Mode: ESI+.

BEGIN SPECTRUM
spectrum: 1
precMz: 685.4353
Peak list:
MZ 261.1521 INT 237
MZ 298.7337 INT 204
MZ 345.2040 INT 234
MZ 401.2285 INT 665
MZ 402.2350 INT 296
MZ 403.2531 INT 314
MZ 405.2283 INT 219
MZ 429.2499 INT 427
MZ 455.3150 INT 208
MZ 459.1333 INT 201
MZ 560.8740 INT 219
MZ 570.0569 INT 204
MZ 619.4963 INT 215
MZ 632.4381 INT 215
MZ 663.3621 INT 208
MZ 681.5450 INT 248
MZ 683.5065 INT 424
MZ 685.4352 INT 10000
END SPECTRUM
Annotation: Composition C42H63NaO4P+; not identified further. Another ion of the same compound would help confirm this. It comes off at 8.6 min.

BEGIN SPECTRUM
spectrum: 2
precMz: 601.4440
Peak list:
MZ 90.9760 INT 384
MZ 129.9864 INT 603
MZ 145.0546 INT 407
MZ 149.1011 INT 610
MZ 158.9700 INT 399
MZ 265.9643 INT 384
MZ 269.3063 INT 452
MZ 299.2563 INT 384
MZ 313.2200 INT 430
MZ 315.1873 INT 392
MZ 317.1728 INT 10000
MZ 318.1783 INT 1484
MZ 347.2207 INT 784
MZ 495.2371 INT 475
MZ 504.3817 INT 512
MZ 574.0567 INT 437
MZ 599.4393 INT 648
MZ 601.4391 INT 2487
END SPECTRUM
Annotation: Best ion formula, uncertain: C37H61O6+. A better scan would help confirm this. Confidence 0.82. It comes off at 8.6 min.
Peak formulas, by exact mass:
601.4391 C37H61O6+ precursor
347.2207 C21H31O4+
317.1728 C19H25O4+

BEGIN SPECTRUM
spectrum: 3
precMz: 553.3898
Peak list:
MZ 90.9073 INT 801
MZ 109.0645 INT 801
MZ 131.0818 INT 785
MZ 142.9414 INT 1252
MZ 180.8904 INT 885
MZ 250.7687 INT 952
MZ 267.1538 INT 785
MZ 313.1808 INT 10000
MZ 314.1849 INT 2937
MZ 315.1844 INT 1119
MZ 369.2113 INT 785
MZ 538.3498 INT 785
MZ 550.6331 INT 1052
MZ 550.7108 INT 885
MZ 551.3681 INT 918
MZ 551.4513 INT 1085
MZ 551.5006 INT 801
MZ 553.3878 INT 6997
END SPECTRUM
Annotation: Tentatively vitamin e succinate, Cc1c(C)c2c(c(C)c1OC(=O)CCC(=O)O)CCC(C)(CCCC(C)CCCC(C)CCCC(C)C)O2 or a related isomer (C33H54O5, [M+Na]+). A better scan would help confirm this. Confidence 0.54. It comes off at 8.7 min.
Structure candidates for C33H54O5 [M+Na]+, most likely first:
vitamin e succinate, Cc1c(C)c2c(c(C)c1OC(=O)CCC(=O)O)CCC(C)(CCCC(C)CCCC(C)CCCC(C)C)O2: 0.54
CC(=O)Oc1c(C)c(C)c2c(c1C)CC(OC(C)=O)C(C)(CCCC(C)CCCC(C)CCCC(C)C)O2: 0.08
COC(=O)CC(=O)Oc1c(C)c(C)c2c(c1C)CCC(C)(CCCC(C)CCCC(C)CCCC(C)C)O2: 0.04
CC(=O)OCC(=O)Oc1c(C)c(C)c2c(c1C)CCC(C)(CCCC(C)CCCC(C)CCCC(C)C)O2: 0.03
other: 0.31
Peak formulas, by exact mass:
553.3878 C33H54NaO5+ precursor
313.1808 C20H25O3+
109.0645 C7H9O+

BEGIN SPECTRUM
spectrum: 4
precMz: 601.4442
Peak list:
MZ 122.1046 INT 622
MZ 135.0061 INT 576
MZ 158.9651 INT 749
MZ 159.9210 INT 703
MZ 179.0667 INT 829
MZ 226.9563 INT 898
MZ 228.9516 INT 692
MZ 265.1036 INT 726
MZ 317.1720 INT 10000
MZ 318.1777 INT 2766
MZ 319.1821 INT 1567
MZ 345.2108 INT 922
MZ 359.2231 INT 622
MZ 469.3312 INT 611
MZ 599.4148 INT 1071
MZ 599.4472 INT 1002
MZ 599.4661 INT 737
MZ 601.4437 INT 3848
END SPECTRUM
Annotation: Best ion formula, uncertain: C37H61O6+. It comes off at 8.7 min.

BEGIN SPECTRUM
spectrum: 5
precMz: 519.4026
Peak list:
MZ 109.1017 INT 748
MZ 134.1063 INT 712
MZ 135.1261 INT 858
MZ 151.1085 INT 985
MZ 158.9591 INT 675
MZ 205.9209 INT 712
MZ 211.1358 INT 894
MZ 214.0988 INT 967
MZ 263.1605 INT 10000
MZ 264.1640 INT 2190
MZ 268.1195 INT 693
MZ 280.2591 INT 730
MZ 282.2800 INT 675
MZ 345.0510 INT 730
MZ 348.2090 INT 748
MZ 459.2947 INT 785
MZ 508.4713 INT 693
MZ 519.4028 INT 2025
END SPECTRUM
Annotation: Best ion formula, uncertain: C32H55O5+. A better scan would help confirm this. Some main peaks are unassigned, so the spectrum may be mixed. It comes off at 8.7 min.

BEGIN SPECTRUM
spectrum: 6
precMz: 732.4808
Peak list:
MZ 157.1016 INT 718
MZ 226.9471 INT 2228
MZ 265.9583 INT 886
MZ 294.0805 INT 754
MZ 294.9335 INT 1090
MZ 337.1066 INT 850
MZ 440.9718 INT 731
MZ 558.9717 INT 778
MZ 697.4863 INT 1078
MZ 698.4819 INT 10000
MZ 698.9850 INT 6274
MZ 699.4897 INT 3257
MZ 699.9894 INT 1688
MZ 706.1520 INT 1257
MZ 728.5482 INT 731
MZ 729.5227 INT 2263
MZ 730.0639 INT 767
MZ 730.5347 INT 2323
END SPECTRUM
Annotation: Small ions: 157.1016 C12H13+. Formula: undetermined. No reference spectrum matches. It comes off at 8.8 min.

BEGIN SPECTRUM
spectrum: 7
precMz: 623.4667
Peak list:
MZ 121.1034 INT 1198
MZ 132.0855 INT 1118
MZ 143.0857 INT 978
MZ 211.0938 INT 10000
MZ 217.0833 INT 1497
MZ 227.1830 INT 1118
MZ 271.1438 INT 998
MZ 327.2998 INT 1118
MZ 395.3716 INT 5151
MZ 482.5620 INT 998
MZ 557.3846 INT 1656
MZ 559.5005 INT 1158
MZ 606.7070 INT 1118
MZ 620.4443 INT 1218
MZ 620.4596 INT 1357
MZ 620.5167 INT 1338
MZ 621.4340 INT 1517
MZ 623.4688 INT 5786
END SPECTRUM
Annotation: Small ions: 143.0857 C11H11+. Formula: undetermined. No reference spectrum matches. It comes off at 8.9 min.

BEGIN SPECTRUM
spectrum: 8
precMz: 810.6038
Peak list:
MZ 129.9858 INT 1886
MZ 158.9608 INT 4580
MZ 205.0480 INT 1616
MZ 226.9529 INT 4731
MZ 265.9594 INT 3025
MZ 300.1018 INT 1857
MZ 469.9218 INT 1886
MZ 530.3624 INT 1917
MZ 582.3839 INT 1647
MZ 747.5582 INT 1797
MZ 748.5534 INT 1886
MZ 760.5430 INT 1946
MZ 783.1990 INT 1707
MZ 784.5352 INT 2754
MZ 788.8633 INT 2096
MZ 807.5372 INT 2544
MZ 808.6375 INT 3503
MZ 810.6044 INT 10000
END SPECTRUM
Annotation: Best ion formula, uncertain: C46H85NO8P+. A better scan would help confirm this. It comes off at 9.0 min.

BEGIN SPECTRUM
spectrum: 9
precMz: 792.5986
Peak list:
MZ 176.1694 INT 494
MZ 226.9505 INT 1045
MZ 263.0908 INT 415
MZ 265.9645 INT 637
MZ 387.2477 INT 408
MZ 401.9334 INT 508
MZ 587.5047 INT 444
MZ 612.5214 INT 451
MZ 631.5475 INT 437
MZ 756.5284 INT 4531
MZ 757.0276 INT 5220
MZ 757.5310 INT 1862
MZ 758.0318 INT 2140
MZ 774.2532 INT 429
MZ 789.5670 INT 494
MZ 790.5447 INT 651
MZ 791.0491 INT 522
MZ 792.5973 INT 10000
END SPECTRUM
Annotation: Best ion formula, uncertain: C44H83NNaO9+. Another ion of the same compound would help confirm this. Some main peaks are unassigned, so the spectrum may be mixed. It comes off at 9.4 min.

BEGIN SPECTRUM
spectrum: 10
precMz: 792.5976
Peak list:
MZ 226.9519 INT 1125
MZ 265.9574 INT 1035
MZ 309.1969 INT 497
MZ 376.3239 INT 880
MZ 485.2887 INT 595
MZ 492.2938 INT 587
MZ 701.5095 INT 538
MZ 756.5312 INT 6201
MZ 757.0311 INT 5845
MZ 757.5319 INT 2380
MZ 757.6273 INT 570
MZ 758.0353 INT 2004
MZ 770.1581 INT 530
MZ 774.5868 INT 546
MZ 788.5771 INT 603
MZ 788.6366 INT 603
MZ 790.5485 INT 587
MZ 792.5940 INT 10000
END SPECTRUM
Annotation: Best ion formula, uncertain: C44H83NNaO9+. Another ion of the same compound would help confirm this. Some main peaks are unassigned, so the spectrum may be mixed. It comes off at 9.4 min.

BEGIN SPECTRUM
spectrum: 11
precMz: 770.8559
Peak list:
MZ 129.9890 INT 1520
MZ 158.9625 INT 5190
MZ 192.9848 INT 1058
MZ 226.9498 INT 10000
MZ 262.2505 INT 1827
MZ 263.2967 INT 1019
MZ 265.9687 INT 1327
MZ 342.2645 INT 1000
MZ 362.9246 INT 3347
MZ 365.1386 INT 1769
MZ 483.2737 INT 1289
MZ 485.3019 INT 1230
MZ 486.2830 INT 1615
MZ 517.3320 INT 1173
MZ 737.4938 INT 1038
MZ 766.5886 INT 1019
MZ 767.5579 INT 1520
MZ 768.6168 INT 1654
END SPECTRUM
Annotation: Reads as salt cluster ion (C11H7O18F6Na10+). A better scan would help confirm this. Confidence 0.79. It comes off at 9.4 min.

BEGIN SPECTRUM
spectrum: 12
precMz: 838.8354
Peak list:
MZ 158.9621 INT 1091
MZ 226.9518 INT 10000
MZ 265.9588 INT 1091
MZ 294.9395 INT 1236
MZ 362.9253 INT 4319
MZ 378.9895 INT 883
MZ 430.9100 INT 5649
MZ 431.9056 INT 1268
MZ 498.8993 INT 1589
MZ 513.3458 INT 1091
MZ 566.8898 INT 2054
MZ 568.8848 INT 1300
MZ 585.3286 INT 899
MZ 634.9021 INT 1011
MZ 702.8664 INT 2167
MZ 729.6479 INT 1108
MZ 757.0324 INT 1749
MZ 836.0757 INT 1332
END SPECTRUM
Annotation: Reads as salt cluster ion (C12H8O20F6Na11+). A better scan would help confirm this. Confidence 0.88. It comes off at 9.5 min.

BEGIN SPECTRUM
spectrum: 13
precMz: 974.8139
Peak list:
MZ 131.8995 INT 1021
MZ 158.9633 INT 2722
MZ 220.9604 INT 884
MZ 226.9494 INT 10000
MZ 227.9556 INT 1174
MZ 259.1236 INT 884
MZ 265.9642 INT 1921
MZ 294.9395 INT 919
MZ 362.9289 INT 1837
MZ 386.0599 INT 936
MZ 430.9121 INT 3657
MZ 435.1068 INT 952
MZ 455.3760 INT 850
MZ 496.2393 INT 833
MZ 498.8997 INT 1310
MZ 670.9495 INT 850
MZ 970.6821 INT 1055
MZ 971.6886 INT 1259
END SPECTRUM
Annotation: Best ion formula, uncertain: C63H108NO6+. A better scan would help confirm this. Some main peaks are unassigned, so the spectrum may be mixed. It comes off at 9.5 min.

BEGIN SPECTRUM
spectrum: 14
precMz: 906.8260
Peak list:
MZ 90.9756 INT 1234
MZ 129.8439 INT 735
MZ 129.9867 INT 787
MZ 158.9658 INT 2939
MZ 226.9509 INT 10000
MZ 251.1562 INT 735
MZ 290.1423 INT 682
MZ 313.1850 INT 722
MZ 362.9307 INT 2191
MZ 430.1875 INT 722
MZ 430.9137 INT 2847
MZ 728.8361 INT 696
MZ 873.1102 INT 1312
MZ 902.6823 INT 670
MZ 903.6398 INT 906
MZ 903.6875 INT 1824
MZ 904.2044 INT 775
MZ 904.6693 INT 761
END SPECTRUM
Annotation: Reads as salt cluster ion (C13H13O26Na14+). A better scan would help confirm this. Confidence 0.88. It comes off at 9.5 min.

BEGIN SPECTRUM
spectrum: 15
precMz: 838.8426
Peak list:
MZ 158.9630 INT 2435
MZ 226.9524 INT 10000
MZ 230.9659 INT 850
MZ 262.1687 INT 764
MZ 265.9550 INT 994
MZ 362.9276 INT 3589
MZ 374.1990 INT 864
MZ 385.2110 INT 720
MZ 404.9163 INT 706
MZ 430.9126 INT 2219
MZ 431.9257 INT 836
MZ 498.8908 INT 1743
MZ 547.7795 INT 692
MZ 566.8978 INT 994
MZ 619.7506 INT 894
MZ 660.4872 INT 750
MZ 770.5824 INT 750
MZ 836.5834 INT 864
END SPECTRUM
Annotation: Reads as salt cluster ion (C12H8O20F6Na11+). A better scan would help confirm this. Confidence 0.89. It comes off at 9.5 min.

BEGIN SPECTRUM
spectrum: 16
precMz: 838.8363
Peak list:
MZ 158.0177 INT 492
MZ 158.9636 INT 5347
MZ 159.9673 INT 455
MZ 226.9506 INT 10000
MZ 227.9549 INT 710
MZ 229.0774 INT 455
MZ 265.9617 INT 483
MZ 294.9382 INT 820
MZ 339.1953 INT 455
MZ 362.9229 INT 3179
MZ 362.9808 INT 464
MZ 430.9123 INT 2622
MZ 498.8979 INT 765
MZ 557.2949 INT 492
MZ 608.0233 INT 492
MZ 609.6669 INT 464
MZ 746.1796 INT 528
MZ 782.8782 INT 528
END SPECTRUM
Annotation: Reads as salt cluster ion (C12H12O24Na13+). Confidence 0.71. It comes off at 9.6 min.

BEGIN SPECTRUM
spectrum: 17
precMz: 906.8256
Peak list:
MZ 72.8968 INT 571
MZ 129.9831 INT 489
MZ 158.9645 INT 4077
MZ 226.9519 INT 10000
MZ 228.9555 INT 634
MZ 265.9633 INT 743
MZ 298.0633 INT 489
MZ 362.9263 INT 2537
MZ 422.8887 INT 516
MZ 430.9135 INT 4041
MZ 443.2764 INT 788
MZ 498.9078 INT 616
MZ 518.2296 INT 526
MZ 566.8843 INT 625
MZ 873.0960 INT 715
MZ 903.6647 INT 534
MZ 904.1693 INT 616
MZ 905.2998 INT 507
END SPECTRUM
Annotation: Reads as salt cluster ion (C13H13O26Na14+). A better scan would help confirm this. Confidence 0.88. It comes off at 9.6 min.

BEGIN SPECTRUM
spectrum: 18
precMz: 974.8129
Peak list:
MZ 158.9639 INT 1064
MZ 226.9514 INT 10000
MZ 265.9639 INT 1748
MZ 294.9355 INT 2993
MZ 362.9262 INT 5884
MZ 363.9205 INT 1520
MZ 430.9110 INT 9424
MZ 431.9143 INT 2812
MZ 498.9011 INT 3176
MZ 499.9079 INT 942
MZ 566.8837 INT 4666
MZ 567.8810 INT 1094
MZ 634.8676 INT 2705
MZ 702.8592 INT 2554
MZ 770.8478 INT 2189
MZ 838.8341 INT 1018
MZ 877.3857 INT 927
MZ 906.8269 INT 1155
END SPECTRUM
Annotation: Best ion formula, uncertain: C63H108NO6+. A better scan would help confirm this. Some main peaks are unassigned, so the spectrum may be mixed. It comes off at 9.6 min.

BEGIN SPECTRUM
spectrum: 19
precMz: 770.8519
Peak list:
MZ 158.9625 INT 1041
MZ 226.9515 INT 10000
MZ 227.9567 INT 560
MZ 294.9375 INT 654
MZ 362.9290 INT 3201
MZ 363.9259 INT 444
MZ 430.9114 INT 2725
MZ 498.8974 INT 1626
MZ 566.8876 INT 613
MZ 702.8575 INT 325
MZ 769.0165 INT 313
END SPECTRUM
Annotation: Reads as salt cluster ion (C11H7O18F6Na10+). Confidence 0.90. It comes off at 9.6 min.

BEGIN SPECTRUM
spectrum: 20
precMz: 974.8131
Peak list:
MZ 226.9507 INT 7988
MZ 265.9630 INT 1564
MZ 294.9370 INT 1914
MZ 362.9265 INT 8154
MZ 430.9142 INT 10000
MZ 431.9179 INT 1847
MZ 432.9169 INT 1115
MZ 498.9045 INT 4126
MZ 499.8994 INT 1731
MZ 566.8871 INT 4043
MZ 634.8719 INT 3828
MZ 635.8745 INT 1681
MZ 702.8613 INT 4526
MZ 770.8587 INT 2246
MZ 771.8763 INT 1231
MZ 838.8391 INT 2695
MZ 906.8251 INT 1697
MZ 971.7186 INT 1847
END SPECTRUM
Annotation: Best ion formula, uncertain: C63H108NO6+. Some main peaks are unassigned, so the spectrum may be mixed. It comes off at 9.6 min.

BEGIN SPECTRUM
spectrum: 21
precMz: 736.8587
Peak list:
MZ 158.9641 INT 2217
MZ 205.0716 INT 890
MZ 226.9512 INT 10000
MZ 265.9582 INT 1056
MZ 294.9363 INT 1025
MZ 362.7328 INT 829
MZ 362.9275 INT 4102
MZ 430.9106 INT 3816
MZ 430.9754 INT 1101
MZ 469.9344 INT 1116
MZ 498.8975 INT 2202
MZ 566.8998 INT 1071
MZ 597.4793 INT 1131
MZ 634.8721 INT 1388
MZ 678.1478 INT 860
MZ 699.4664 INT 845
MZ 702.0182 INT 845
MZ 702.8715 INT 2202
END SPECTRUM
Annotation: Neutral losses: H2S to 702.8715. Formula: undetermined. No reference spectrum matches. It comes off at 9.6 min.

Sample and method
Organism listed for the study: Homo sapiens
Mass spectrometer: maXis
Study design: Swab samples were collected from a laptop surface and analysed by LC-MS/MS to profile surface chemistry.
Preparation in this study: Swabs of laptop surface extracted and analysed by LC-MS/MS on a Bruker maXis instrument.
Run details: material: laptop surface swab; setting: laptop surface
Study: laptop v3
Keywords: Laptop
Accession: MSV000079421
